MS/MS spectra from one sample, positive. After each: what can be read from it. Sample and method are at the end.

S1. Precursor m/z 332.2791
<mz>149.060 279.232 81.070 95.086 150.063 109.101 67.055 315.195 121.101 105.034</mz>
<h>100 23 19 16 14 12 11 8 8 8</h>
Likely formula C18H34O4 ([M+NH4]+, ion C18H38NO4+). Retention time: 4.1 min.

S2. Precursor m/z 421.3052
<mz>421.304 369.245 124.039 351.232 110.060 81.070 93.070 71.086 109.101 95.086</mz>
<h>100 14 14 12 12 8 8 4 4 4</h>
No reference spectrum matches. Formula: undetermined. By mass alone: 109.101 C8H13+, 95.086 C7H11+, 93.070 C7H9+, 81.070 C6H9+, 71.086 C5H11+. Retention time: 4.1 min.

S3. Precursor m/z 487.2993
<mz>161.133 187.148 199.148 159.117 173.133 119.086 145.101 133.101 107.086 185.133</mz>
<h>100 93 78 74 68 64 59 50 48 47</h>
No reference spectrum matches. Formula candidates: C28H43N2O3S+ (score 0.22, explains 100%). By mass alone: 173.133 C13H17+, 161.133 C12H17+, 159.117 C12H15+, 145.101 C11H13+, 133.101 C10H13+, 119.086 C9H11+, 107.086 C8H11+. Retention time: 4.1 min.

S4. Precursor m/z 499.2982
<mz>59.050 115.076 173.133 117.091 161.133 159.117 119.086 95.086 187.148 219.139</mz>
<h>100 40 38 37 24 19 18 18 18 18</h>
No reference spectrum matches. Formula candidates: C29H43N2O3S+ (score 0.10, explains 100%). By mass alone: 173.133 C13H17+, 161.133 C12H17+, 159.117 C12H15+, 119.086 C9H11+, 95.086 C7H11+, 59.050 C3H7O+. Retention time: 4.1 min.

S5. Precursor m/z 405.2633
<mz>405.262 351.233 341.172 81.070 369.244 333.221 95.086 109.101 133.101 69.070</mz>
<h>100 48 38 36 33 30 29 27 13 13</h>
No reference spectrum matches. Formula: undetermined. Losses from the precursor: 2 H2O to 369.244, 3 H2O to 351.233. By mass alone: 133.101 C10H13+, 109.101 C8H13+, 95.086 C7H11+, 81.070 C6H9+, 69.070 C5H9+. Retention time: 4.2 min.

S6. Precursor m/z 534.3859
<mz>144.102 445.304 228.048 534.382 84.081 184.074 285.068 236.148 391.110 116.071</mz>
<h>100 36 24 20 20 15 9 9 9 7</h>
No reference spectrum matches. Formula: undetermined. By mass alone: 116.071 C5H10NO2+, 84.081 C5H10N+. Retention time: 4.2 min.

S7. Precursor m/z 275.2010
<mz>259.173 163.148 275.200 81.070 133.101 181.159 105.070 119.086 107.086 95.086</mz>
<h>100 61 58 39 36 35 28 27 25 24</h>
<label>"" "C12H19+" "precursor" "C6H9+" "C10H13+" "C12H21O+" "C8H9+" "C9H11+" "C8H11+" "C7H11+"</label>
The ion is C18H27O2+. Retention time: 4.2 min.

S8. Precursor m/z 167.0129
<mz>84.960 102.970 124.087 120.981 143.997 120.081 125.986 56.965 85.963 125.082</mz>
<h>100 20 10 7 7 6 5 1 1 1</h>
Likely calcium adduct ion: CaC5H7N2O2+. Retention time: 4.2 min.

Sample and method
Organism: Mus musculus
Mass spectrometer: QExactive
Study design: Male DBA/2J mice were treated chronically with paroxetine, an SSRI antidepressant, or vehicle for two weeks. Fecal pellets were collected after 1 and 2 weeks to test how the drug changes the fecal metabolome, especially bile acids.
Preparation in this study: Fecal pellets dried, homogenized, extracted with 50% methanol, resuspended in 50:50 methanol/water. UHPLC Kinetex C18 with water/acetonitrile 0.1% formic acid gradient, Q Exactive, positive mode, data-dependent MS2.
Strain: DBA/2J
Time: 2 weeks
Material: feces
Study: Mouse Paroxetine administration
Accession: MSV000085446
